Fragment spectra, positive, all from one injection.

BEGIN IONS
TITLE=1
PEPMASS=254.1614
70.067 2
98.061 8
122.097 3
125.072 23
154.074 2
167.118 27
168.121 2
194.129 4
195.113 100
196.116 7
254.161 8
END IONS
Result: [M+H]+ of C11H19N5O2; a weak lead is Verpacamide A, NC(N)=NCCCC1NC(=O)C2CCCN2C1=O or something close to it. Class: Carboxylic acids and derivatives. Estimated probability 0.68. RT 23 s.
Peaks:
- 98.061 C5H8NO+ (C6H12N4O lost)
- 125.072 C6H9N2O+ (C5H11N3O lost)
- 167.118 C9H15N2O+ (C2H5N3O lost)
- 195.113 C10H15N2O2+ (CH5N3 lost)
- 254.161 precursor
Chance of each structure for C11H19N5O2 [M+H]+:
- 68% Verpacamide A, NC(N)=NCCCC1NC(=O)C2CCCN2C1=O
- 32% something else

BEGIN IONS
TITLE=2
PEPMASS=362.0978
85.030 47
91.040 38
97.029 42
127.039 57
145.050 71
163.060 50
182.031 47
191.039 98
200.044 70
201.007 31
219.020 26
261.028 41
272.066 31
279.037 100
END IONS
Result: Small ions: 97.029 C5H5O2+, 91.040 C3H7O3+. RT 24 s.

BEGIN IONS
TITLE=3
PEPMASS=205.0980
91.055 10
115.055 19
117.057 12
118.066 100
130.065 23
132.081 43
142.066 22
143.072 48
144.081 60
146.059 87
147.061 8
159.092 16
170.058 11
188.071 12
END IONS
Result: [M+H]+ of C11H12N2O2, probably Tryptophan, NC(Cc1c[nH]c2ccccc12)C(=O)O. Class: Indoles and derivatives. Estimated probability 0.72. RT 49 s.
Peaks:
- 91.055 C7H7+ (C4H6N2O2 lost)
- 115.055 C9H7+ (C2H6N2O2 lost)
- 117.057 C8H7N+•
- 118.066 C8H8N+ (piece *c1c[nH]c2ccccc12)
- 130.065 C9H8N+ indolylmethyl (quinolinium)
- 132.081 C9H10N+ (piece *Cc1c[nH]c2ccccc12)
- 142.066 C10H8N+ (CH5NO2 lost)
- 144.081 C10H10N+ (CH3NO2 lost)
- 159.092 C10H11N2+ tryptophan immonium
- 188.071 C11H10NO2+ (NH3 lost)
Chance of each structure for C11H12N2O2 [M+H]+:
- 72% Tryptophan, NC(Cc1c[nH]c2ccccc12)C(=O)O
- 28% something else

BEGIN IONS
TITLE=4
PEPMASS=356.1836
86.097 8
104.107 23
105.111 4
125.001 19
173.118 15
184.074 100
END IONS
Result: Probably LPC 6:0, C14H30NO7P, as [M+H]+. Estimated probability 0.75. RT 202 s.
Peaks:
- 86.097 C5H12N+
- 104.107 C5H14NO+
- 125.001 C2H6O4P+
- 173.118 C9H17O3+ (C5H14NO4P lost)
- 184.074 C5H15NO4P+ (C9H16O3 lost)

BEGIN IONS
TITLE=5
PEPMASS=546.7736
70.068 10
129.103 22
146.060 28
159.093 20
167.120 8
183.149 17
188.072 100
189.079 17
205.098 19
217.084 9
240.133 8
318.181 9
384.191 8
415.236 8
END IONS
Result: Small ions: 159.093 C10H11N2+, 129.103 C6H13N2O+. RT 246 s.

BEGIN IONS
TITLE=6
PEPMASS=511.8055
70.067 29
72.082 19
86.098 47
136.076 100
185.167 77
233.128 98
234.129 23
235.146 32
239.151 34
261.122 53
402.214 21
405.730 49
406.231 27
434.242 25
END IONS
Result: Small ions: 136.076 C8H10NO+. RT 256 s.

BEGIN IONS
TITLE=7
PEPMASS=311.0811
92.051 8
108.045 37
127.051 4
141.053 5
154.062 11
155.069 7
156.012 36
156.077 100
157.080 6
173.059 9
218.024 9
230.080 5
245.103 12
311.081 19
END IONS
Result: [M+H]+ of C12H14N4O4S, probably Sulfadimethoxine, COc1cc(NS(=O)(=O)c2ccc(N)cc2)nc(OC)n1. Class: Benzene and substituted derivatives. Estimated probability 0.79. RT 259 s.
Peaks:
- 92.051 C6H6N+ (piece *c1ccc(N)cc1)
- 108.045 C6H6NO+
- 127.051 C5H7N2O2+ (C7H8N2O2S lost)
- 154.062 C6H8N3O2+ (piece *Nc1cc(OC)nc(OC)n1)
- 156.012 C6H6NO2S+ (piece *S(=O)(=O)c1ccc(N)cc1)
- 156.077 C6H10N3O2+ (piece *Nc1cc(OC)nc(OC)n1)
- 218.024 C6H8N3O4S+ (piece *S(=O)(=O)Nc1cc(OC)nc(OC)n1)
- 311.081 precursor
Chance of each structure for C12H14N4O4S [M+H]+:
- 79% Sulfadimethoxine, COc1cc(NS(=O)(=O)c2ccc(N)cc2)nc(OC)n1
- 9% sulphamoprine, COc1cc(OC)nc(NS(=O)(=O)c2ccc(N)cc2)n1
- 5% Sulfadoxine, COc1ncnc(NS(=O)(=O)c2ccc(N)cc2)c1OC
- 7% something else

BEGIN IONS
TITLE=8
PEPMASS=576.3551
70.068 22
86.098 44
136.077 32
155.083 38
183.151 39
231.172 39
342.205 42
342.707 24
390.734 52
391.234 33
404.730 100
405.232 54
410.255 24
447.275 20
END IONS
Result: Small ions: 155.083 C7H11N2O2+. RT 272 s.

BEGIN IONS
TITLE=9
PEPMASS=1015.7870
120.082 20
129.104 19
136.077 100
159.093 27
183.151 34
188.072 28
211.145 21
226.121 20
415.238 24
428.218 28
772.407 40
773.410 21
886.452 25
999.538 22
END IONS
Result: Small ions: 159.093 C10H11N2+. RT 308 s.

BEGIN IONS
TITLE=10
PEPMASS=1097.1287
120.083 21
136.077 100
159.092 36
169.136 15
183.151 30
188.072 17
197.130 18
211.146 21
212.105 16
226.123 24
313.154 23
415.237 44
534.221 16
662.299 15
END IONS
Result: Small ions: 159.092 C10H11N2+, 136.077 C8H10NO+. RT 310 s.

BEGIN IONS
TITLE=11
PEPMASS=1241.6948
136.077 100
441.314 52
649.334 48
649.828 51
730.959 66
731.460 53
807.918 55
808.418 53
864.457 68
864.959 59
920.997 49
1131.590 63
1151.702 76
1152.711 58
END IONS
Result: No annotation. RT 318 s.

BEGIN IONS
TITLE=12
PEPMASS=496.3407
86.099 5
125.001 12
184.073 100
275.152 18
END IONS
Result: Composition C24H51NO7P+; not identified further. Class: Glycerophospholipids. This scan alone may not settle the call. Estimated probability 0.97. RT 415 s.
Peaks:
- 184.073 C9H12O4+•

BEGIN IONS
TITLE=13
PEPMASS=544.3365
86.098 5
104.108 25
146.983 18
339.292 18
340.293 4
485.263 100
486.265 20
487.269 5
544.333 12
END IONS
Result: Composition C26H52NNaO7P+; not identified further. RT 431 s.

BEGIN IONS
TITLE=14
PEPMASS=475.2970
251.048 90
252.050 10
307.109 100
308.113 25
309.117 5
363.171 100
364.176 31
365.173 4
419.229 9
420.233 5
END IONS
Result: Ion formula probably C28H44O4P+. This spectrum alone may not be enough to confirm it. RT 490 s.

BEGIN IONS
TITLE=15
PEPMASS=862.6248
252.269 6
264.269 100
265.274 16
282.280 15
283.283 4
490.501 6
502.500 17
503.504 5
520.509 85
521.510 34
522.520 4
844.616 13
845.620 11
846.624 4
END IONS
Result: A weak lead: Hex2Cer 34:1;O2, C46H87NO13, [M+H]+. RT 598 s.

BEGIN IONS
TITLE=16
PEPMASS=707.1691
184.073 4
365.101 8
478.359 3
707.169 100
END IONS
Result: Reads as siloxane background ion. This scan alone may not settle the call. Estimated probability 0.93. RT 599 s.

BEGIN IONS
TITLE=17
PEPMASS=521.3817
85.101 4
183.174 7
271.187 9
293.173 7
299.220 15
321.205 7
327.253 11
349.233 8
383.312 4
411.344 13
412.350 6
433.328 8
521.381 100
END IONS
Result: Composition C29H54NaO6+; not identified further. This scan alone may not settle the call. RT 646 s.

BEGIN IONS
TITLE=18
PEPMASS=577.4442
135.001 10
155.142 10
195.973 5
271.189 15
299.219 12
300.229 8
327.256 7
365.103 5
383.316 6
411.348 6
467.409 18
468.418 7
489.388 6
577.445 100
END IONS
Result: C33H62NaO6+; most likely C33H62O6 as [M+Na]+. No structure assigned. RT 706 s.

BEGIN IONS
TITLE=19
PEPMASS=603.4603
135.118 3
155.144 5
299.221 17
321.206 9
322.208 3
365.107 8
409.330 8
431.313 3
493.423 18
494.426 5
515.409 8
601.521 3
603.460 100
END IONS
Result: Composition C35H64NaO6+; not identified further. Class: Glycerolipids. Estimated probability 0.98. RT 706 s.
Peaks:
- 135.118 C10H15+
- 155.144 C10H19O+
- 299.221 C15H32NaO4+
- 321.206 C17H30NaO4+
- 409.330 C23H46NaO4+ (C12H18O2 lost)
- 515.409 C31H56NaO4+ (C4H8O2 lost)
- 603.460 precursor

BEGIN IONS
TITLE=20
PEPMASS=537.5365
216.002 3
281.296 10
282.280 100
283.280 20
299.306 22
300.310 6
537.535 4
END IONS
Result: [M+H]+ of C34H68N2O2; a weak lead is N-[2-(hexadecanoylamino)ethyl]hexadecanamide, CCCCCCCCCCCCCCCC(=O)NCCNC(=O)CCCCCCCCCCCCCCC or something close to it. Estimated probability 0.68. RT 715 s.
Peaks:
- 281.296 C18H37N2+
- 282.280 C18H36NO+
- 537.535 precursor
Chance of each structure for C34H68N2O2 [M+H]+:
- 68% N-[2-(hexadecanoylamino)ethyl]hexadecanamide, CCCCCCCCCCCCCCCC(=O)NCCNC(=O)CCCCCCCCCCCCCCC
- 32% something else

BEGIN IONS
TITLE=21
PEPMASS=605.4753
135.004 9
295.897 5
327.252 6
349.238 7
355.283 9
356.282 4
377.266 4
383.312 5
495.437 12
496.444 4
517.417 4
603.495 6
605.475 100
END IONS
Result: Ion formula probably C35H66NaO6+. RT 742 s.

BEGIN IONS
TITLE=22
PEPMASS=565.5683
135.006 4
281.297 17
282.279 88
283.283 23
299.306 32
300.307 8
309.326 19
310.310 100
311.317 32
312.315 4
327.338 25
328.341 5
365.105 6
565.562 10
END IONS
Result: Ion formula probably C36H73N2O2+. This spectrum alone may not be enough to confirm it. RT 785 s.

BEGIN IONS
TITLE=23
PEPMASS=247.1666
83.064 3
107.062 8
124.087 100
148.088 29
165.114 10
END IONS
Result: Ion formula probably C12H19N6+. Estimated probability 0.74. RT 790 s.
Peaks:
- 124.087 C6H10N3+ (C6H9N3 lost)
- 148.088 C8H10N3+ (C4H9N3 lost)
- 165.114 C8H13N4+ (C4H6N2 lost)

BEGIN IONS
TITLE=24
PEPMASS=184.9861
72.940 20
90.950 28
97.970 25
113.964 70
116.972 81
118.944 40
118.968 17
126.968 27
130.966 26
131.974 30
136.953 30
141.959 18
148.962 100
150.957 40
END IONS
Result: Reads as inorganic or metal-containing ion. Estimated probability 0.80. RT 797 s.

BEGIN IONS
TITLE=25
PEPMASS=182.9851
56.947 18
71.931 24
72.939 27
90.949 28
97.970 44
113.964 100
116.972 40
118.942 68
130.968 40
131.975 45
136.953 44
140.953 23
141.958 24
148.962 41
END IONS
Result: Reads as inorganic or metal-containing ion. Estimated probability 0.80. RT 800 s.

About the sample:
Organism: Bos taurus (cow) with fermenting bacteria
MS platform: maXis
Run details: material: milk with yogurt culture; brand: homemade (Horizon milk+Kroger yogurt); extract: ethanol-water (19:1); method: C18 reverse phase, positive ESI, maXis Impact
Title: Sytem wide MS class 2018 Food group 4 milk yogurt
Keywords: yogurt, milk, food, GFOP
